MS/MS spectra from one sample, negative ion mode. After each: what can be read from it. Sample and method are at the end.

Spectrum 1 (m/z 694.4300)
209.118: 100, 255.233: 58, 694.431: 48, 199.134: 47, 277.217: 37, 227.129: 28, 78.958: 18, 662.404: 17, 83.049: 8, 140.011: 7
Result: Tentatively the lipid PE 29:1;O3 (C34H66NO11P, [M-H]-). Energy setting: 27.5.
Fragment ions: 140.011 C2H7NO4P- | 199.134 C11H19O3- | 209.118 C12H17O3- | 227.129 C12H19O4- | 255.233 C16H31O2- | 277.217 C18H29O2- | 662.404 C33H61NO10P- loss of CH4O | 694.431 C34H65NO11P- (precursor)

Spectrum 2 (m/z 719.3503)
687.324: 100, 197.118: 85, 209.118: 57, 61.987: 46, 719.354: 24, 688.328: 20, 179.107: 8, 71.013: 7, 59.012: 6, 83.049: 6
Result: Ion formula probably C34H55O16-. Energy setting: 27.5.
Fragment ions: 179.107 C11H15O2- | 197.118 C11H17O3- | 209.118 C12H17O3- | 687.324 C33H51O15- loss of CH4O | 719.354 C34H55O16- (precursor)

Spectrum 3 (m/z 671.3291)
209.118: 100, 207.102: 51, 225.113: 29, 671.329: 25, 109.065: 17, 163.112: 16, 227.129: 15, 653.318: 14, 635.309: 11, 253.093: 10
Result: Likely formula C33H52O14 ([M-H]-, ion C33H51O14-). Energy setting: 27.5.
Fragment ions: 109.065 C7H9O- | 163.112 C11H15O- | 207.102 C12H15O3- | 209.118 C12H17O3- | 225.113 C12H17O4- | 227.129 C12H19O4- | 253.093 C9H17O8- | 635.309 C33H47O12- loss of 2 H2O | 653.318 C33H49O13- loss of H2O | 671.329 C33H51O14- (precursor)

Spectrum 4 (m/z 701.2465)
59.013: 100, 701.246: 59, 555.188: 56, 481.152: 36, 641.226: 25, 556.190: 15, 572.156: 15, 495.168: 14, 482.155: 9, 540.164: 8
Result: Mass differences fit C2H4O2 to 641.226, C6H10O4 to 555.188. Energy setting: 27.5.

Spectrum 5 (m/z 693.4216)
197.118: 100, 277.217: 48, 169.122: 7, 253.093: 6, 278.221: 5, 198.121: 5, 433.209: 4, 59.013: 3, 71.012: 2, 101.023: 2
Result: Ion formula probably C38H61O11-. Energy setting: 27.5.
Fragment ions: 197.118 C11H17O3- | 253.093 C9H17O8- | 277.217 C18H29O2-

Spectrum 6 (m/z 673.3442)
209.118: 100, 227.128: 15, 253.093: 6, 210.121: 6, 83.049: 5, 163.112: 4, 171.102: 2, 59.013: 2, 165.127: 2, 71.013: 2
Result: Probably MGDG 24:4;O4, C33H54O14, as [M-H]-. Energy setting: 27.5.
Fragment ions: 209.118 C12H17O3- | 227.128 C12H19O4- | 253.093 C9H17O8-

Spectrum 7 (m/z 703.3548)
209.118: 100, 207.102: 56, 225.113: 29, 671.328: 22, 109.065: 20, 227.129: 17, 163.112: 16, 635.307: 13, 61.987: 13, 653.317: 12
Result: Ion formula probably C34H55O15-. Energy setting: 27.5.
Fragment ions: 163.112 C11H15O- | 207.102 C12H15O3- | 209.118 C12H17O3- | 225.113 C12H17O4- | 227.129 C12H19O4- | 635.307 C33H47O12- loss of CH8O3 | 653.317 C33H49O13- loss of CH6O2 | 671.328 C33H51O14- loss of CH4O

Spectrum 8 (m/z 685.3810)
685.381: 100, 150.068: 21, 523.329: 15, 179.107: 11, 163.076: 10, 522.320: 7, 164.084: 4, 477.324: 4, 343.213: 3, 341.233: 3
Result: Ion formula probably C35H57O13-. Energy setting: 27.5.
Fragment ions: 150.068 C9H10O2-• | 163.076 C10H11O2- | 164.084 C10H12O2-• | 179.107 C11H15O2- | 341.233 C19H33O5- | 343.213 C18H31O6- | 522.320 C29H46O8-• | 523.329 C29H47O8- | 685.381 C35H57O13- (precursor)

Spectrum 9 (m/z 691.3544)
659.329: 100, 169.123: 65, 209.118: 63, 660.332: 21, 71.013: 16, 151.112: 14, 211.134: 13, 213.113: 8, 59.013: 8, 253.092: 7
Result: Tentatively the lipid MGDG 24:3;O5 (C33H56O15, [M-H]-). Energy setting: 27.5.
Fragment ions: 151.112 C10H15O- | 169.123 C10H17O2- | 209.118 C12H17O3- | 211.134 C12H19O3- | 213.113 C11H17O4- | 253.092 C9H17O8- | 659.329 C32H51O14- loss of CH4O

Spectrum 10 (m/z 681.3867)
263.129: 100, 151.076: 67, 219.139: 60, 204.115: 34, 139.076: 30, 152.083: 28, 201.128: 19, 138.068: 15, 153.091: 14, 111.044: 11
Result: By mass alone: 138.068 C6H8N3O-. Candidate ion formulas, none certain: C37H53N4O8- (score 0.08, explains 97%). Energy setting: 27.5.

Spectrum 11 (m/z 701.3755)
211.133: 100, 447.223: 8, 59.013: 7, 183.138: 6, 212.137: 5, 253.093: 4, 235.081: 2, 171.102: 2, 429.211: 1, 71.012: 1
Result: Not annotated. Energy setting: 27.5.

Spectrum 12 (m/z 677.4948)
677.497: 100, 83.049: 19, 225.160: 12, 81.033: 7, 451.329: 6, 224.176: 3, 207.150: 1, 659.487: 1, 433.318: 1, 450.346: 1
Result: Ion formula probably C36H65N6O6-. Energy setting: 27.5.
Fragment ions: 81.033 C3H3N3-• | 207.150 C12H19N2O- | 224.176 C12H22N3O- | 225.160 C12H21N2O2- | 433.318 C24H41N4O3- | 451.329 C24H43N4O4- | 659.487 C36H63N6O5- loss of H2O | 677.497 C36H65N6O6- (precursor)

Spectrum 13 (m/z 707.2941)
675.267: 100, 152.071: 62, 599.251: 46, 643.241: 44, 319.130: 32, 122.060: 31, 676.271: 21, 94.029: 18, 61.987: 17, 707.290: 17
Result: Ion formula probably C36H43N4O11-. Energy setting: 27.5.
Fragment ions: 122.060 C5H6N4-• | 319.130 C16H19N2O5- | 643.241 C34H35N4O9- loss of C2H8O2 | 675.267 C35H39N4O10- loss of CH4O | 707.290 C36H43N4O11- (precursor)

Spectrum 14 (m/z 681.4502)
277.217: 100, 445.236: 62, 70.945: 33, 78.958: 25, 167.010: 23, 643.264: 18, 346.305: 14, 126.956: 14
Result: Likely formula C38H67O8P ([M-H]-, ion C38H66O8P-). Energy setting: 27.5.
Fragment ions: 277.217 C18H29O2- | 445.236 C22H38O7P-

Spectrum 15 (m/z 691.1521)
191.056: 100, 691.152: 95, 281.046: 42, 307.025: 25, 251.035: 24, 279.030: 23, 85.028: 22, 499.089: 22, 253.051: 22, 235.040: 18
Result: Ion formula probably C31H31O18-. Energy setting: 27.5.
Fragment ions: 191.056 C7H11O6- | 253.051 C15H9O4- | 281.046 C16H9O5- | 499.089 C24H19O12- | 691.152 C31H31O18- (precursor)

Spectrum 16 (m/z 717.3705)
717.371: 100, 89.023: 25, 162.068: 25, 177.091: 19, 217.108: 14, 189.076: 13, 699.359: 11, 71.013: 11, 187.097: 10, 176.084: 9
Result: Mass differences fit H2O to 699.359. Candidate ion formulas, none certain: C36H53N4O11- (score 0.29, explains 100%). Energy setting: 27.5.

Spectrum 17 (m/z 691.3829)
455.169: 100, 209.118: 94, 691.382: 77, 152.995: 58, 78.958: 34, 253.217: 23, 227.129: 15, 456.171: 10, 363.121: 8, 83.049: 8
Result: Ion formula probably C34H60O12P-. Energy setting: 27.5.
Fragment ions: 152.995 C3H6O5P- | 209.118 C12H17O3- | 227.129 C12H19O4- | 253.217 C16H29O2- | 363.121 C15H24O8P- | 455.169 C18H32O11P- | 691.382 C34H60O12P- (precursor)

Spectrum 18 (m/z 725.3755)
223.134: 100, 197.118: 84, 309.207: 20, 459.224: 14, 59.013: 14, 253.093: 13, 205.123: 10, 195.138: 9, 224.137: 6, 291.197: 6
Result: Candidate ion formulas, none certain: C38H53N4O10- (score 0.09, explains 94%). Energy setting: 27.5.

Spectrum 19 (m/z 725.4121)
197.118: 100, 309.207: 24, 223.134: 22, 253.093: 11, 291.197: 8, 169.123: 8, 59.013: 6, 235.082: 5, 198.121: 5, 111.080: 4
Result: Ion formula probably C38H61O13-. Energy setting: 27.5.
Fragment ions: 169.123 C10H17O2- | 197.118 C11H17O3- | 223.134 C13H19O3- | 235.082 C9H15O7- | 253.093 C9H17O8- | 291.197 C18H27O3- | 309.207 C18H29O4-

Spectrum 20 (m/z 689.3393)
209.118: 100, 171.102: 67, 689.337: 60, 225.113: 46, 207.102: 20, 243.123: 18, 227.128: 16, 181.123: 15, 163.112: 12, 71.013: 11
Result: Ion formula probably C33H53O15-. Energy setting: 27.5.
Fragment ions: 163.112 C11H15O- | 171.102 C9H15O3- | 181.123 C11H17O2- | 207.102 C12H15O3- | 209.118 C12H17O3- | 225.113 C12H17O4- | 227.128 C12H19O4- | 243.123 C12H19O5- | 689.337 C33H53O15- (precursor)

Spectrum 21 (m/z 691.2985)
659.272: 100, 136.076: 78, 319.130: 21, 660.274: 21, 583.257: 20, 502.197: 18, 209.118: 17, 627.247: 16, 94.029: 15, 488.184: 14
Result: Likely formula C36H44N4O10 ([M-H]-, ion C36H43N4O10-). Energy setting: 27.5.
Fragment ions: 209.118 C12H17O3- | 319.130 C16H19N2O5- | 488.184 C27H26N3O6- | 502.197 C28H28N3O6- | 627.247 C34H35N4O8- loss of C2H8O2 | 659.272 C35H39N4O9- loss of CH4O

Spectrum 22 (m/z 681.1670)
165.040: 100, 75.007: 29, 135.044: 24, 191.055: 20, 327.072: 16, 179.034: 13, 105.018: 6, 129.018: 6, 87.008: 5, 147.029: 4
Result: Ion formula probably C30H33O18-. Energy setting: 27.5.
Fragment ions: 135.044 C8H7O2- | 165.040 C5H9O6- | 179.034 C9H7O4- | 191.055 C7H11O6- | 327.072 C14H15O9-

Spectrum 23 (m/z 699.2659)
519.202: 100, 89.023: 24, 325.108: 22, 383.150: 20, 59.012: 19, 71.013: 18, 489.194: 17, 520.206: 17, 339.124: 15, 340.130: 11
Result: Mass differences fit C6H12O6 to 519.202. Candidate ion formulas, none certain: C37H39N4O10- (score 0.21, explains 100%). Energy setting: 27.5.

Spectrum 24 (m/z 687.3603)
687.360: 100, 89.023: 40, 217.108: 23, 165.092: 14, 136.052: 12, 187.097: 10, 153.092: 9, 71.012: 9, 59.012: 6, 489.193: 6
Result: Candidate ion formulas, none certain: C35H51N4O10- (score 0.10, explains 92%). Energy setting: 27.5.

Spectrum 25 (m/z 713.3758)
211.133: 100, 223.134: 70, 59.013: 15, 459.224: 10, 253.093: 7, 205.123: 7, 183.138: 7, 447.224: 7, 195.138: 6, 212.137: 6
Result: Candidate ion formulas, none certain: C37H53N4O10- (score 0.09, explains 93%). Energy setting: 27.5.

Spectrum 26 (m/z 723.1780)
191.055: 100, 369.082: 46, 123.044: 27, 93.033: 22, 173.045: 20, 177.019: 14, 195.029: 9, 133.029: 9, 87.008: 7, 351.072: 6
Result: [M-H]- of C32H36O19; a weak lead is O=C(C=Cc1ccc(OC(C(=O)OC2CC(O)(C(=O)O)CC(O)C2O)C(O)c2ccc(O)c(O)c2)c(O)c1)OC1CC(O)(C(=O)O)CC(O)C1O or something close to it. Likely class: Organooxygen compounds. Energy setting: 27.5.
Fragment ions: 133.029 C8H5O2- | 173.045 C7H9O5- | 177.019 C9H5O4- | 191.055 C7H11O6- | 195.029 C9H7O5- | 351.072 C16H15O9- | 369.082 C16H17O10-
Possible structures for C32H36O19 [M-H]- (probability): O=C(C=Cc1ccc(OC(C(=O)OC2CC(O)(C(=O)O)CC(O)C2O)C(O)c2ccc(O)c(O)c2)c(O)c1)OC1CC(O)(C(=O)O)CC(O)C1O, p=24% | not listed, p=76%

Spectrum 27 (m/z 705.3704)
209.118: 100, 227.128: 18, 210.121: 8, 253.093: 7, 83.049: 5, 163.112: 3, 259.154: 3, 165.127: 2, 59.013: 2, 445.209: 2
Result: Ion formula probably C34H57O15-. Energy setting: 27.5.
Fragment ions: 209.118 C12H17O3- | 227.128 C12H19O4- | 253.093 C9H17O8-

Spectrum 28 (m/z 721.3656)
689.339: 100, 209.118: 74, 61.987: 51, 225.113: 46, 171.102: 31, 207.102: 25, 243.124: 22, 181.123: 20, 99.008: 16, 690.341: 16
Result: Ion formula probably C34H57O16-. Energy setting: 27.5.
Fragment ions: 171.102 C9H15O3- | 181.123 C11H17O2- | 207.102 C12H15O3- | 209.118 C12H17O3- | 225.113 C12H17O4- | 243.124 C12H19O5- | 689.339 C33H53O15- loss of CH4O

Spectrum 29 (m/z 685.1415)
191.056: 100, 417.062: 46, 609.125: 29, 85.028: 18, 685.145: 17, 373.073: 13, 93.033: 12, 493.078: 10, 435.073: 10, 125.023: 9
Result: Ion formula probably C32H29O17-. Energy setting: 27.5.
Fragment ions: 191.056 C7H11O6- | 373.073 C22H13O6- | 417.062 C23H13O8- | 435.073 C23H15O9- | 493.078 C25H17O11- | 609.125 C30H25O14- loss of C2H4O3 | 685.145 C32H29O17- (precursor)

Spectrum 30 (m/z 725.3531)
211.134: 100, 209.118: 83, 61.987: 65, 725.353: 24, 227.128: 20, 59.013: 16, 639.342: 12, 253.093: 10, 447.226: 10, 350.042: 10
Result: Ion formula probably C34H58ClO14-. Energy setting: 27.5.
Fragment ions: 209.118 C12H17O3- | 211.134 C12H19O3- | 227.128 C12H19O4- | 253.093 C9H17O8- | 725.353 C34H58ClO14- (precursor)

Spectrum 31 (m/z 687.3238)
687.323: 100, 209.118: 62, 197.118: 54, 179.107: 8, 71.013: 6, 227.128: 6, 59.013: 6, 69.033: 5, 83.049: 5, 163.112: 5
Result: Likely formula C33H52O15 ([M-H]-, ion C33H51O15-). Energy setting: 27.5.
Fragment ions: 163.112 C11H15O- | 179.107 C11H15O2- | 197.118 C11H17O3- | 209.118 C12H17O3- | 227.128 C12H19O4- | 687.323 C33H51O15- (precursor)

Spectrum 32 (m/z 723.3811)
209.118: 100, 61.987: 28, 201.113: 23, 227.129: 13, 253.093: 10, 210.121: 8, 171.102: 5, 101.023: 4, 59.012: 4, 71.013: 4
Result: Ion formula probably C34H59O16-. Energy setting: 27.5.
Fragment ions: 171.102 C9H15O3- | 201.113 C10H17O4- | 209.118 C12H17O3- | 227.129 C12H19O4- | 253.093 C9H17O8-

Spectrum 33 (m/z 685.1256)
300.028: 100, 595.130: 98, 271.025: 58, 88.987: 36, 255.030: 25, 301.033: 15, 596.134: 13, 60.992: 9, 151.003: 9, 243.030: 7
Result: Likely formula C27H28O18 ([M+HCOO]-, ion C28H29O20-). Energy setting: 27.5.
Fragment ions: 243.030 C13H7O5- | 300.028 C15H8O7-• | 595.130 C26H27O16- loss of C2H2O4

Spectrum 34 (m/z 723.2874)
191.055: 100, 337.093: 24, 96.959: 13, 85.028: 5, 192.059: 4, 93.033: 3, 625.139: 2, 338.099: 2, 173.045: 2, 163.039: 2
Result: Candidate ion formulas, none certain: C36H43N4O12- (score 0.09, explains 84%). Energy setting: 27.5.

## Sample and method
Organism listed for the study: Kadsura longipedunculata
Acquired on: Q Exactive
Study: Reference metabolome of Kadsura longipedunculata, several tissues, redundant spectra removed
